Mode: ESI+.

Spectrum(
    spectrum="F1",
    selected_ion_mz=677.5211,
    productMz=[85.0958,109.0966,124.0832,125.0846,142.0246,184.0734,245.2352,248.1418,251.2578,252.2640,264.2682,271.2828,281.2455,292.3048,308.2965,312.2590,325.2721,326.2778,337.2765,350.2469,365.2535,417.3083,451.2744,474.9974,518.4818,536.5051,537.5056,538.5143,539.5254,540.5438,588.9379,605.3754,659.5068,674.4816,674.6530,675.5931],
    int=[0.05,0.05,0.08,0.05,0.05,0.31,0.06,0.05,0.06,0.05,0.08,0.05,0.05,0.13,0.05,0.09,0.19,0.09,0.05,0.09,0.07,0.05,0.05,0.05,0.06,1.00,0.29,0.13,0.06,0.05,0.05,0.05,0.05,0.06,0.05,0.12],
    ion=["","","","","","","","","","","C18H34N+","","C18H33O2+","","C20H38NO+","","C20H37O3+","","","","","","","","","C34H66NO3+ (loss of C2H8NO4P)","","","","","","","","","",""]
)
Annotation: Best ion formula, uncertain: C36H74N2O7P+. Retention time: 10.3 min.

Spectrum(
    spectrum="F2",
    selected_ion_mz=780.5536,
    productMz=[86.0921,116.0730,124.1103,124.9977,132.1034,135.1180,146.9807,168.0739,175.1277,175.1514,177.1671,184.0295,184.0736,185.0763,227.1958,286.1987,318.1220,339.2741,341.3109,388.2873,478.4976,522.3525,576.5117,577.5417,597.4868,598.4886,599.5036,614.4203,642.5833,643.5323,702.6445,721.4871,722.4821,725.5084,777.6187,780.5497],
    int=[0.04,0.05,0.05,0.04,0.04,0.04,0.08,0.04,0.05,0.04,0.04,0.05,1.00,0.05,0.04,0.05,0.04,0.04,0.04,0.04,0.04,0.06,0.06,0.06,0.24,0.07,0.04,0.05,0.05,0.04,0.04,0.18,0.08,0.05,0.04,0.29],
    ion=["","","","","","","","","","","","","","","","","","","","","","C26H53NO7P+","","","","","C39H67O4+ (loss of C5H12NO4P)","C33H61NO7P+ (loss of C11H18O)","C42H76NO3+ (loss of C2H3O5P)","C41H71O5+ (loss of C3H8NO3P)","","","","C41H74O8P+ (loss of C3H5N)","","precursor"]
)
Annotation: C44H79NO8P+; most likely C44H78NO8P as [M+H]+. No structure assigned. Retention time: 10.4 min.

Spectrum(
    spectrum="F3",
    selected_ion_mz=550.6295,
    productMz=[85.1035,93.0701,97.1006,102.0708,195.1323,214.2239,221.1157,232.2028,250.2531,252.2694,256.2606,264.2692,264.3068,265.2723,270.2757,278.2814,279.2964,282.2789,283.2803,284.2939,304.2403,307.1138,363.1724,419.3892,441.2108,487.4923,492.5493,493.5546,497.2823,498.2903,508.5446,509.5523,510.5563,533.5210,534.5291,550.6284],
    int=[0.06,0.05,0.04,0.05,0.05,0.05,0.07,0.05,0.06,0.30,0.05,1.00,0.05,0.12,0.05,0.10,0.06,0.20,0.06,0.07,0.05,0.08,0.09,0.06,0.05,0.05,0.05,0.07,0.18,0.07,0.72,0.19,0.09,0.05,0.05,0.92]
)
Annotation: Best ion formula, uncertain: C38H80N+. Retention time: 10.8 min.

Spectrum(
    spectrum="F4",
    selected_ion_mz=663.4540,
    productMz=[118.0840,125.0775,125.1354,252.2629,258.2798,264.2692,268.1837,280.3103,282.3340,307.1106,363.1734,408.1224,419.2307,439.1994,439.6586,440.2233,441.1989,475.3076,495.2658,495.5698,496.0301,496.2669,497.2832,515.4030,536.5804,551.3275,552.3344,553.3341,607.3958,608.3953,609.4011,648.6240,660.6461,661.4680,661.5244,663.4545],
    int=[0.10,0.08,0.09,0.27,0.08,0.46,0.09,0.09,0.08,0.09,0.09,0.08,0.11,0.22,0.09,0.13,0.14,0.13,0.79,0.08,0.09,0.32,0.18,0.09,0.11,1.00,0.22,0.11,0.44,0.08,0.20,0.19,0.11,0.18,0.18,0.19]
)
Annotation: [M+H]+ of C42H63O4P; a weak lead is Tris(2,4-di-tert-butylphenyl)phosphate, CC(C)(C)c1ccc(OP(=O)(Oc2ccc(C(C)(C)C)cc2C(C)(C)C)Oc2ccc(C(C)(C)C)cc2C(C)(C)C)c(C(C)(C)C)c1 or something close to it. Retention time: 10.8 min.

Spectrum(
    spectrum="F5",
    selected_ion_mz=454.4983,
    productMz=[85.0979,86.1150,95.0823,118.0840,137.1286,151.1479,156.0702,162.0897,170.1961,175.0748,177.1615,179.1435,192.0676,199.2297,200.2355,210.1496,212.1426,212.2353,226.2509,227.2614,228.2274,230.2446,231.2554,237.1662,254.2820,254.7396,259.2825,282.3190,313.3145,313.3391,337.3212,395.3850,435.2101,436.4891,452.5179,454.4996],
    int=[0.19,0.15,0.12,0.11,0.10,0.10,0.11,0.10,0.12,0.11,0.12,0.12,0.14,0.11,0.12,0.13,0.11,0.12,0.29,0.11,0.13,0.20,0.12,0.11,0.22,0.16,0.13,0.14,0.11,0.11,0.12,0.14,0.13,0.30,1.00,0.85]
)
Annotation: Best ion formula, uncertain: C30H64NO+. Some main peaks are unassigned, so the spectrum may be mixed. Retention time: 10.8 min.

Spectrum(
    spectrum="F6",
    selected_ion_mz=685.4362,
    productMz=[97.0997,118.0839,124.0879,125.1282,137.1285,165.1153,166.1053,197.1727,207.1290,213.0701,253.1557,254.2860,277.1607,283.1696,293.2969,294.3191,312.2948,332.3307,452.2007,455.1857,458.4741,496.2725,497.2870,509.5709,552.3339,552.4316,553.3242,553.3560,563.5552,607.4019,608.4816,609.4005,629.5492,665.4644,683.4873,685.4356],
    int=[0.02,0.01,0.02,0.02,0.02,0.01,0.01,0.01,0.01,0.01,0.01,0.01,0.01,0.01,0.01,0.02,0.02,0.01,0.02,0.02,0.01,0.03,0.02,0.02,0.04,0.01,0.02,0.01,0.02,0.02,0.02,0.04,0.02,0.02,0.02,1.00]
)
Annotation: Ion formula C42H63NaO4P+; adduct and structure open. This ion alone may not settle the call. Retention time: 10.9 min.

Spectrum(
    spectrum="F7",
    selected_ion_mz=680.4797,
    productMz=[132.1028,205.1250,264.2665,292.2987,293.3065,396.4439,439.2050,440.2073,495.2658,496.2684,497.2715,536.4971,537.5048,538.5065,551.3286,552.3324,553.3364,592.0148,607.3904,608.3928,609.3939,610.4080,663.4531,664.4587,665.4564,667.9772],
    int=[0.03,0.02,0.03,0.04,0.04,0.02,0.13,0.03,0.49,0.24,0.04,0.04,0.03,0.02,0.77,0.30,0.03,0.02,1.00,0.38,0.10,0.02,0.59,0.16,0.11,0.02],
    ion=["","","","","","","C26H32O4P+","","C30H40O4P+ (loss of C12H27N)","","","","","","C34H48O4P+ (loss of C8H19N)","","","","C38H56O4P+ (loss of C4H11N)","","","","C42H64O4P+ (loss of NH3)","","",""]
)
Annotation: Likely Tris(2,4-di-tert-butylphenyl)phosphate, CC(C)(C)c1ccc(OP(=O)(Oc2ccc(C(C)(C)C)cc2C(C)(C)C)Oc2ccc(C(C)(C)C)cc2C(C)(C)C)c(C(C)(C)C)c1 (C42H63O4P, [M+NH4]+). Likely class: Organic phosphoric acids and derivatives. Retention time: 10.9 min.
Structure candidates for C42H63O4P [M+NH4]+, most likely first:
  Tris(2,4-di-tert-butylphenyl)phosphate, CC(C)(C)c1ccc(OP(=O)(Oc2ccc(C(C)(C)C)cc2C(C)(C)C)Oc2ccc(C(C)(C)C)cc2C(C)(C)C)c(C(C)(C)C)c1, p=0.74
  something else, p=0.26

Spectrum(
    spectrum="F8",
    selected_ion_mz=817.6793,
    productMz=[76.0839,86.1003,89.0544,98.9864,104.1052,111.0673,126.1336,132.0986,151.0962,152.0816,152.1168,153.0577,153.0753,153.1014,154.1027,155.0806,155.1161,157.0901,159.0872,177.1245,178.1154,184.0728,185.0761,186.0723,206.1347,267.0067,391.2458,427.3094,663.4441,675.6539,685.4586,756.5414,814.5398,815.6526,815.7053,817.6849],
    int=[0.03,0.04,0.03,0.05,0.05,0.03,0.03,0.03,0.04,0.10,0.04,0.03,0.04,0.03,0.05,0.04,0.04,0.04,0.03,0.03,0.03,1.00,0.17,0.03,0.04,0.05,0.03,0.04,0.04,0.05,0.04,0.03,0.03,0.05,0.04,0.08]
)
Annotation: Best ion formula, uncertain: C46H94N2O7P+. Retention time: 11.0 min.

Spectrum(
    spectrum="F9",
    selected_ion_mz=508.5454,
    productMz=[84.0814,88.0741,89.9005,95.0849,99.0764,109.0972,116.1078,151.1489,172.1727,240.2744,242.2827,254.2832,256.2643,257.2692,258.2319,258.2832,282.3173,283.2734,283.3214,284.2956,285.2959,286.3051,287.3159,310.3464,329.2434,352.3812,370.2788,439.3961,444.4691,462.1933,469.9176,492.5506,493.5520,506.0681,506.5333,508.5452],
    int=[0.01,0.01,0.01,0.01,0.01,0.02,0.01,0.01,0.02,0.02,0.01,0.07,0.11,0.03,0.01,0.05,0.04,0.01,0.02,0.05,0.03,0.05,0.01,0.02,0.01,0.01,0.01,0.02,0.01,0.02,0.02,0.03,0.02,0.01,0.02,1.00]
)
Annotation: Best ion formula, uncertain: C34H70NO+. Retention time: 11.1 min.

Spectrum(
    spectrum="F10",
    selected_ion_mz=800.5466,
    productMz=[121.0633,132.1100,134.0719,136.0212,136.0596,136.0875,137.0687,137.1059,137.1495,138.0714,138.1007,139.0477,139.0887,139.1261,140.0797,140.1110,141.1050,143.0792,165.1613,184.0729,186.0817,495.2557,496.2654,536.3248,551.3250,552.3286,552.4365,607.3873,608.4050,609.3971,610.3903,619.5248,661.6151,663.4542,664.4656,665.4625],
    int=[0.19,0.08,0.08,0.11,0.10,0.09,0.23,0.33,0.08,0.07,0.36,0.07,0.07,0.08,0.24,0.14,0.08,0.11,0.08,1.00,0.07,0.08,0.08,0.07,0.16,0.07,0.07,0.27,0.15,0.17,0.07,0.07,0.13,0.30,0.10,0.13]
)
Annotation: Best ion formula, uncertain: C43H79NO10P+. Retention time: 11.1 min.

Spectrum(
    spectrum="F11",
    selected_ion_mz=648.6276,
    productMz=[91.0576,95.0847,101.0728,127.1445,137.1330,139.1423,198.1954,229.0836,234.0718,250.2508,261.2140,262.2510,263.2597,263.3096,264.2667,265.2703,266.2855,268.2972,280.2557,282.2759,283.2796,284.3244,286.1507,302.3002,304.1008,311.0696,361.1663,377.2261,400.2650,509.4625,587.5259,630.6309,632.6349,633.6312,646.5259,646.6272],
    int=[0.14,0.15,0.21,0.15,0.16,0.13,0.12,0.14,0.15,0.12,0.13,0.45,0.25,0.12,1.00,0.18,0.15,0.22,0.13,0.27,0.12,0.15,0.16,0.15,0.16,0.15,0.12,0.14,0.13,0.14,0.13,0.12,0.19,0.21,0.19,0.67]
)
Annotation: Best ion formula, uncertain: C42H82NO3+. Some main peaks are unassigned, so the spectrum may be mixed. Retention time: 11.2 min.

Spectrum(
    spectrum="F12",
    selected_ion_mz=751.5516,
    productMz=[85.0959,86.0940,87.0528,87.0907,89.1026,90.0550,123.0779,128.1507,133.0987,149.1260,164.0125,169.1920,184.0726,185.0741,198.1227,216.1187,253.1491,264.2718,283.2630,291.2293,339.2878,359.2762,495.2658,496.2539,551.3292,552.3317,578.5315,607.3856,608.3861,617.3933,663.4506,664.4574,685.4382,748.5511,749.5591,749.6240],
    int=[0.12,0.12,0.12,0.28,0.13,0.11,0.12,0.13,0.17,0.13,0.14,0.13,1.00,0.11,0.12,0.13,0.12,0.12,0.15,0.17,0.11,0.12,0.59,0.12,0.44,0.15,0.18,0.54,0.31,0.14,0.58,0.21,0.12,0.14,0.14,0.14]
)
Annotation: Fragments with one fitting formula: 90.0550 C3H8NO2+, 87.0907 C4H11N2+. No confident formula. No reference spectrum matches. Retention time: 11.2 min.

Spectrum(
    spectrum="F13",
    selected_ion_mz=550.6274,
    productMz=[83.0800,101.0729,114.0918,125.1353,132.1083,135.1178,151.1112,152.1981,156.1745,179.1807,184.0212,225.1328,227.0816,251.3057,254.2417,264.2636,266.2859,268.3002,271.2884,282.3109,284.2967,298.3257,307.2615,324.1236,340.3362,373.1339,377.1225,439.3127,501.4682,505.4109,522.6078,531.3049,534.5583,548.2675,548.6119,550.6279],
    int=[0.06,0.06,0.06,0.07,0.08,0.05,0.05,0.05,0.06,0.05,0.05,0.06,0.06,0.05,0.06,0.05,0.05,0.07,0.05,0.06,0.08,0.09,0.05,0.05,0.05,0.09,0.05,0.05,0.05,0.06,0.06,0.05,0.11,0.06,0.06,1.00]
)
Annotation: Best ion formula, uncertain: C38H80N+. This scan alone may not settle the call. Retention time: 11.3 min.

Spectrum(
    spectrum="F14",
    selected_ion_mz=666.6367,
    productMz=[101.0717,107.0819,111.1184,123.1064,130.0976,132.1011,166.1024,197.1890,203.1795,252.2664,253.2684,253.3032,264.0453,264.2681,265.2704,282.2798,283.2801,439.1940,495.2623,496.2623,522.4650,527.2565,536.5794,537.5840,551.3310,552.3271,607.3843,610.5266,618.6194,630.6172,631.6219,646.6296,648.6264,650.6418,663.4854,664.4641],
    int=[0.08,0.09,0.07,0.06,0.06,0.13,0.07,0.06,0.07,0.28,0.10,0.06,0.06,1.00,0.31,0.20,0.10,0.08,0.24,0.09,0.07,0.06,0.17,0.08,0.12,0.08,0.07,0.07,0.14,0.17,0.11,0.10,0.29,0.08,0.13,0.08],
    ion=["","","","","","C6H14NO2+","","C13H25O+","C15H23+","","","","","C18H34N+","","C18H36NO+","","","","","","","C36H74NO+ (loss of C6H10O3)","","","","","","C41H80NO2+ (loss of CH4O2)","C42H80NO2+ (loss of 2 H2O)","","","C42H82NO3+ (loss of H2O)","","",""]
)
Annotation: A weak lead: Cer 42:1;O3, C42H83NO4, [M+H]+. Retention time: 11.4 min.

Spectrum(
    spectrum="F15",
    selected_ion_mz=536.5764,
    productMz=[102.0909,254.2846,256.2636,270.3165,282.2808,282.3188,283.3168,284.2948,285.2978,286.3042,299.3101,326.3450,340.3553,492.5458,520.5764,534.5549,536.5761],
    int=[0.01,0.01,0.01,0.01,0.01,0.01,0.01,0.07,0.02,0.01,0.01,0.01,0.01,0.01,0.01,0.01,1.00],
    ion=["C5H12NO+","C17H36N+","C16H34NO+","C18H40N+","","","","C18H38NO+","","","","","C22H46NO+ (loss of C14H28)","","","","precursor"]
)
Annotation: Best ion formula, uncertain: C36H74NO+. This scan alone may not settle the call. Retention time: 11.4 min.

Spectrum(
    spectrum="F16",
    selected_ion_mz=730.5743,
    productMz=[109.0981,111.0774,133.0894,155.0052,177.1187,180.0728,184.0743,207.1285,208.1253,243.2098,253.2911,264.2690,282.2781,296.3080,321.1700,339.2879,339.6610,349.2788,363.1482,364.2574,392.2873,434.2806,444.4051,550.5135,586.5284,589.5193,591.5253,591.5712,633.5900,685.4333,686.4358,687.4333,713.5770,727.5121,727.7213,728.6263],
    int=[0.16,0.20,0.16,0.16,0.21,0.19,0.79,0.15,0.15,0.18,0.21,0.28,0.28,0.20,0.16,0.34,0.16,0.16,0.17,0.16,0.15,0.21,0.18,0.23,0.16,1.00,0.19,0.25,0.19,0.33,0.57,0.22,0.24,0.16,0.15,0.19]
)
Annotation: Best ion formula, uncertain: C41H81NO7P+. Retention time: 11.4 min.

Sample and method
Organism listed for the study: Pseudomonas aeruginosa group
Mass spectrometer: maXis
Sample metadata: material: sputum culture in artificial CF medium; setting: pH 5.5; health: cystic fibrosis
Study: WinCF pH Experiments
Accession: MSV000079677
